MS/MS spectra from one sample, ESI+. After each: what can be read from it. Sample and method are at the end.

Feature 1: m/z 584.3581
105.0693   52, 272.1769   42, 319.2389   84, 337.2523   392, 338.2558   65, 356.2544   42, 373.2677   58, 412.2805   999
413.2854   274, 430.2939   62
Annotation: Ion formula probably C34H50NO7+. Observed at 20.9 min.
Annotated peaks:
105.0693 = C8H9+
337.2523 = C24H33O+
412.2805 = C23H40O6+•

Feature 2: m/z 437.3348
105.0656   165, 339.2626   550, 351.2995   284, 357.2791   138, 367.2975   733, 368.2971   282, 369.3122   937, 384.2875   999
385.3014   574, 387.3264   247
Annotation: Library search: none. No confident formula. By mass alone: 105.0656 C3H9N2O2+. Observed at 20.9 min.

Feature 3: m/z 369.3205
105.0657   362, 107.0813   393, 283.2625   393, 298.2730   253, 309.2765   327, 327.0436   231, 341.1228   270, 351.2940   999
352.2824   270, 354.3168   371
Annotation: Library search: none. No confident formula. By mass alone: 107.0813 C3H11N2O2+, 105.0657 C3H9N2O2+. Observed at 21.0 min.

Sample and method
Sample origin: Streptomyces
Instrument: GCT
Run details: setting: marine sponge-associated; material: bacterial culture isolated from marine sponge
Data set: Streptomyces from around Sabang island
Tags: Marine Bacteria, Streptomyces
